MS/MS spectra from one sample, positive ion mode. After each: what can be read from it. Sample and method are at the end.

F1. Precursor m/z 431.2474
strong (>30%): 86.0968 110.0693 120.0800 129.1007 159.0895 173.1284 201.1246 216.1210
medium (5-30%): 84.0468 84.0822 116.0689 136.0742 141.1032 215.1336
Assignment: Fragments with one fitting formula: 120.0800 C8H10N+, 86.0968 C5H12N+. Possible markers: 120.0800 (phenylalanine immonium), 86.0968 (leucine or isoleucine immonium). Retention time: 3.5 min.

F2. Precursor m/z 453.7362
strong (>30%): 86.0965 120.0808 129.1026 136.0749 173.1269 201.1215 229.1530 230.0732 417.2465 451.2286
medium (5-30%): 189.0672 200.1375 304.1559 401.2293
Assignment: Fragments with one fitting formula: 120.0808 C8H10N+, 86.0965 C5H12N+. Possible markers: 120.0808 (phenylalanine immonium), 86.0965 (leucine or isoleucine immonium). Retention time: 3.5 min.

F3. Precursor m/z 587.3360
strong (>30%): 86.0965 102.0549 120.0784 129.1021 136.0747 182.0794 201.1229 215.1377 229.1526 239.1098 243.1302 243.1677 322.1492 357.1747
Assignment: Fragments with one fitting formula: 129.1021 C6H13N2O+, 102.0549 C4H8NO2+, 86.0965 C5H12N+. Possible markers: 86.0965 (leucine or isoleucine immonium). Retention time: 3.5 min.

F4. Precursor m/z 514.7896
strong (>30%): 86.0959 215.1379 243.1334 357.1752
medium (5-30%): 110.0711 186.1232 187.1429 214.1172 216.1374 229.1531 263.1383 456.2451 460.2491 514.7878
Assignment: Fragments with one fitting formula: 86.0959 C5H12N+. Possible markers: 86.0959 (leucine or isoleucine immonium). Retention time: 3.6 min.

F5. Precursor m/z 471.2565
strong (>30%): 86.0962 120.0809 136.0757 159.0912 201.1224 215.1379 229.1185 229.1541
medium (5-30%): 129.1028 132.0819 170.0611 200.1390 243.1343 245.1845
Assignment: Fragments with one fitting formula: 159.0912 C10H11N2+, 136.0757 C8H10NO+, 120.0809 C8H10N+, 86.0962 C5H12N+. Possible markers: 159.0912 (tryptophan immonium), 136.0757 (tyrosine immonium), 120.0809 (phenylalanine immonium). Retention time: 3.6 min.

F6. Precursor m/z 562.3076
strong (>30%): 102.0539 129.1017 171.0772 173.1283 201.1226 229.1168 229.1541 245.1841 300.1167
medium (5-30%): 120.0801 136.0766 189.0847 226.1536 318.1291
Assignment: Tentative composition C24H44N5O10+. Retention time: 3.6 min.
Peak formulas, by exact mass: m/z 318.1291 C12H20N3O7+ | m/z 300.1167 C12H18N3O6+ | m/z 245.1841 C12H25N2O3+ | m/z 229.1541 C11H21N2O3+ | m/z 229.1168 C10H17N2O4+ | m/z 226.1536 C11H20N3O2+ | m/z 201.1226 C9H17N2O3+ | m/z 173.1283 C8H17N2O2+ | m/z 129.1017 C6H13N2O+ | m/z 120.0801 C8H10N+ | m/z 102.0539 C4H8NO2+

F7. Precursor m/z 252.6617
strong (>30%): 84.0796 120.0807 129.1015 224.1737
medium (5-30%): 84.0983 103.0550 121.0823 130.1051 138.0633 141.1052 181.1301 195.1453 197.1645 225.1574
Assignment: No annotation. Retention time: 3.6 min.

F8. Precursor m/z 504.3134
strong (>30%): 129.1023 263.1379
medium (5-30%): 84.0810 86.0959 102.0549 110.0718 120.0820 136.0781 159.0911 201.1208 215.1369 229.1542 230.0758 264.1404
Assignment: Fragments with one fitting formula: 159.0911 C10H11N2+, 129.1023 C6H13N2O+, 102.0549 C4H8NO2+, 86.0959 C5H12N+, 84.0810 C5H10N+. Possible markers: 159.0911 (tryptophan immonium). Retention time: 3.6 min.

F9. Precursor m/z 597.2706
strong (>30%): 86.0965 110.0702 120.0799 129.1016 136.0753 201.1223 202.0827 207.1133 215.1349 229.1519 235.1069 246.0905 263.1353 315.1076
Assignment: Fragments with one fitting formula: 136.0753 C8H10NO+, 129.1016 C6H13N2O+, 120.0799 C8H10N+, 110.0702 C5H8N3+, 86.0965 C5H12N+. Possible markers: 136.0753 (tyrosine immonium), 120.0799 (phenylalanine immonium), 110.0702 (histidine immonium). Retention time: 3.6 min.

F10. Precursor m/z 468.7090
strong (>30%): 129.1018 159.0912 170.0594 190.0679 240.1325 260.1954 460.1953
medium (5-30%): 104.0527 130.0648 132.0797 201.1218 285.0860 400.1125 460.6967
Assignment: Fragments with one fitting formula: 159.0912 C10H11N2+, 132.0797 C9H10N+, 130.0648 C9H8N+, 129.1018 C6H13N2O+. Possible markers: 159.0912 (tryptophan immonium), 130.0648 (indole methylene). Retention time: 3.6 min.

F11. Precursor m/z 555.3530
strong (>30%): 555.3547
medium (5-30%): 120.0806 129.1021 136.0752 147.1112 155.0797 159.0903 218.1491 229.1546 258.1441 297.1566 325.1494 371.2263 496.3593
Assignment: Fragments with one fitting formula: 159.0903 C10H11N2+, 136.0752 C8H10NO+, 129.1021 C6H13N2O+, 120.0806 C8H10N+. Possible markers: 159.0903 (tryptophan immonium), 136.0752 (tyrosine immonium), 120.0806 (phenylalanine immonium). Retention time: 3.6 min.

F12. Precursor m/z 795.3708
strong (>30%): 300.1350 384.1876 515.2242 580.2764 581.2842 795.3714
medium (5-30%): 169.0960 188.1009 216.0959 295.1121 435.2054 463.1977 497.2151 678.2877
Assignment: Tentative composition C35H55N8O11S+. Retention time: 3.6 min.
Peak formulas, by exact mass: m/z 795.3714 C35H55N8O11S+ (precursor) | m/z 678.2877 C30H44N7O9S+ | m/z 169.0960 C8H13N2O2+

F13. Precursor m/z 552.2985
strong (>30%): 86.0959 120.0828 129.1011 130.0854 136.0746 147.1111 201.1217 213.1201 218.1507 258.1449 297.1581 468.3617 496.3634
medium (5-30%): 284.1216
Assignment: Fragments with one fitting formula: 86.0959 C5H12N+. Possible markers: 86.0959 (leucine or isoleucine immonium). Retention time: 3.6 min.

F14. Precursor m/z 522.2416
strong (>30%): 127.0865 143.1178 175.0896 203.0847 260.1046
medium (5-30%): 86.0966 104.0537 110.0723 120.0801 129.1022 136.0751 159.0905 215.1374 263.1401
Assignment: Tentative composition C21H40N5O6S2+. Retention time: 3.6 min.
Peak formulas, by exact mass: m/z 215.1374 C10H19N2O3+ | m/z 175.0896 C7H15N2OS+ | m/z 159.0905 C10H11N2+ | m/z 143.1178 C7H15N2O+ | m/z 136.0751 C8H10NO+ | m/z 129.1022 C6H13N2O+ | m/z 127.0865 C6H11N2O+ | m/z 120.0801 C8H10N+ | m/z 86.0966 C5H12N+

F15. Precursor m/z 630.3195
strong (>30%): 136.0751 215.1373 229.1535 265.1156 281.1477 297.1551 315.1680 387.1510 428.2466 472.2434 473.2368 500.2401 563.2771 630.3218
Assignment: Fragments with one fitting formula: 136.0751 C8H10NO+. Possible markers: 136.0751 (tyrosine immonium). Retention time: 3.6 min.

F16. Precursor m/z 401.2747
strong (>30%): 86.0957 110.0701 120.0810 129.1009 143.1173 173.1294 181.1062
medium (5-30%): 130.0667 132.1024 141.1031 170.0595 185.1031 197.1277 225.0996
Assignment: Fragments with one fitting formula: 143.1173 C7H15N2O+, 120.0810 C8H10N+, 110.0701 C5H8N3+, 86.0957 C5H12N+. Possible markers: 120.0810 (phenylalanine immonium), 110.0701 (histidine immonium), 86.0957 (leucine or isoleucine immonium). Retention time: 3.6 min.

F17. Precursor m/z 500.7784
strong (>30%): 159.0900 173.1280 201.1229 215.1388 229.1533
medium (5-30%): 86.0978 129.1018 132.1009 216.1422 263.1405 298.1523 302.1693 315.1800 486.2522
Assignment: Fragments with one fitting formula: 173.1280 C8H17N2O2+, 129.1018 C6H13N2O+. Retention time: 3.6 min.

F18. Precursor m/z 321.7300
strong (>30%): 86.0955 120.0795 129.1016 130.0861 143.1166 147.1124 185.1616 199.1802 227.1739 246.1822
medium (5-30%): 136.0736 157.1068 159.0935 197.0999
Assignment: Fragments with one fitting formula: 86.0955 C5H12N+. Possible markers: 86.0955 (leucine or isoleucine immonium). Retention time: 3.7 min.

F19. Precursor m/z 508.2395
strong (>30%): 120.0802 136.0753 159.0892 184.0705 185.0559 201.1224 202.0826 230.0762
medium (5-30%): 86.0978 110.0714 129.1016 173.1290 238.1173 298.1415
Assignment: Fragments with one fitting formula: 136.0753 C8H10NO+, 120.0802 C8H10N+. Possible markers: 136.0753 (tyrosine immonium), 120.0802 (phenylalanine immonium). Retention time: 3.7 min.

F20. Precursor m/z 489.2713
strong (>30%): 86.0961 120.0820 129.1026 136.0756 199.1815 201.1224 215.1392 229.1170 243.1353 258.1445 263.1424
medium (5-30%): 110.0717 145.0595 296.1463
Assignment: Fragments with one fitting formula: 145.0595 C5H9N2O3+, 136.0756 C8H10NO+, 86.0961 C5H12N+. Possible markers: 136.0756 (tyrosine immonium), 86.0961 (leucine or isoleucine immonium). Retention time: 3.7 min.

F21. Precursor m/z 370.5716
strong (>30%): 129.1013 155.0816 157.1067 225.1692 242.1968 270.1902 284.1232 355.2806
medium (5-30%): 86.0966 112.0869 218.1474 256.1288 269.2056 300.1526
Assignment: Fragments with one fitting formula: 86.0966 C5H12N+. Possible markers: 86.0966 (leucine or isoleucine immonium). Retention time: 3.7 min.

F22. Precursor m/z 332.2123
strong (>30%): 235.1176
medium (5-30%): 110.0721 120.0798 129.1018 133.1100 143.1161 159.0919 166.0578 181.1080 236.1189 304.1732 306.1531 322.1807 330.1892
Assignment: Fragments with one fitting formula: 129.1018 C6H13N2O+, 120.0798 C8H10N+. Possible markers: 120.0798 (phenylalanine immonium). Retention time: 3.7 min.

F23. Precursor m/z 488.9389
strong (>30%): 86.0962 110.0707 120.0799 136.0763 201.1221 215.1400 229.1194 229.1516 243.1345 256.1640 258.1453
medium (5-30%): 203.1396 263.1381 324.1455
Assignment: Fragments with one fitting formula: 120.0799 C8H10N+, 110.0707 C5H8N3+, 86.0962 C5H12N+. Possible markers: 120.0799 (phenylalanine immonium), 110.0707 (histidine immonium), 86.0962 (leucine or isoleucine immonium). Retention time: 3.7 min.

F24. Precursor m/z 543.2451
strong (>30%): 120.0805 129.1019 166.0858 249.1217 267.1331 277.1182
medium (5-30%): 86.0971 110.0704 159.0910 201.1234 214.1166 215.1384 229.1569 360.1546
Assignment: C27H35N4O8+; most likely C27H34N4O8 as [M+H]+. No structure assigned. Retention time: 3.7 min.
Candidates for C27H34N4O8 [M+H]+, with the chance of each: CC(O)C(NC(=O)C(CCC(=O)O)NC(=O)C(N)Cc1ccccc1)C(=O)NC(Cc1ccccc1)C(=O)O (in silico): 0.13 | something else: 0.87
Peak formulas, by exact mass: m/z 360.1546 C18H22N3O5+ | m/z 277.1182 C14H17N2O4+ | m/z 267.1331 C13H19N2O4+ | m/z 249.1217 C13H17N2O3+ | m/z 229.1569 C16H21O+ | m/z 215.1384 C10H19N2O3+ | m/z 201.1234 C9H17N2O3+ | m/z 166.0858 C9H12NO2+ | m/z 159.0910 C10H11N2+ | m/z 129.1019 C6H13N2O+ | m/z 120.0805 C8H10N+ | m/z 110.0704 C5H8N3+ | m/z 86.0971 C5H12N+

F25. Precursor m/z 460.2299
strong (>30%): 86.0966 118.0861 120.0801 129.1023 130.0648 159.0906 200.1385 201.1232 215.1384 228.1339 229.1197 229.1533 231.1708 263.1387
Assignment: Fragments with one fitting formula: 159.0906 C10H11N2+, 130.0648 C9H8N+, 129.1023 C6H13N2O+, 120.0801 C8H10N+, 118.0861 C5H12NO2+, 86.0966 C5H12N+. Possible markers: 159.0906 (tryptophan immonium), 130.0648 (indole methylene), 120.0801 (phenylalanine immonium). Retention time: 3.7 min.

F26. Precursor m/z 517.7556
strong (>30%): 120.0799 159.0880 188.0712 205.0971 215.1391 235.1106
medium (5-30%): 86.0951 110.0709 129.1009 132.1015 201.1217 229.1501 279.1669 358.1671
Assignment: Fragments with one fitting formula: 132.1015 C6H14NO2+, 120.0799 C8H10N+, 110.0709 C5H8N3+. Possible markers: 120.0799 (phenylalanine immonium), 110.0709 (histidine immonium). Retention time: 3.7 min.

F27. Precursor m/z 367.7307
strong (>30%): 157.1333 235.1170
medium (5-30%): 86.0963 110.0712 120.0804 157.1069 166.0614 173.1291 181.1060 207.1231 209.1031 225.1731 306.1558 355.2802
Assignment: Fragments with one fitting formula: 157.1333 C8H17N2O+, 120.0804 C8H10N+, 86.0963 C5H12N+. Possible markers: 86.0963 (leucine or isoleucine immonium). Retention time: 3.7 min.

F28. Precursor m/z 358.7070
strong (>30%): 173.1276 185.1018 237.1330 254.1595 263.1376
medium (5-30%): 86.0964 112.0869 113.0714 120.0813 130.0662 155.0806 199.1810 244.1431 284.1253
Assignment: Fragments with one fitting formula: 86.0964 C5H12N+. Possible markers: 86.0964 (leucine or isoleucine immonium). Retention time: 3.7 min.

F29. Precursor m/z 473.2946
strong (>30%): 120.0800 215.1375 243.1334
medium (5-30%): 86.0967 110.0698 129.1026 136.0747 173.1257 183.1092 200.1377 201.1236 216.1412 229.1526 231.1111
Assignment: C22H41N4O7+; most likely C22H40N4O7 as [M+H]+. No structure assigned. Retention time: 3.7 min.
Peak formulas, by exact mass: m/z 243.1334 C11H19N2O4+ | m/z 231.1111 C13H15N2O2+ | m/z 215.1375 C10H19N2O3+ | m/z 201.1236 C9H17N2O3+ | m/z 200.1377 C9H18N3O2+ | m/z 136.0747 C8H10NO+ | m/z 129.1026 C6H13N2O+ | m/z 120.0800 C8H10N+ | m/z 86.0967 C5H12N+

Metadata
Organism or sample type: Homo sapiens
Acquired on: maXis
Study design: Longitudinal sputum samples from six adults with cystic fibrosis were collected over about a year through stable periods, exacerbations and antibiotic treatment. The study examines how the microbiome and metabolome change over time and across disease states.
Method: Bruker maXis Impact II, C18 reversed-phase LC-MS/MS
Material: sputum
Extract: ethyl acetate and methanol
Clinical group: cystic fibrosis
Project: Longitudinal CF Sputum Samples
Repository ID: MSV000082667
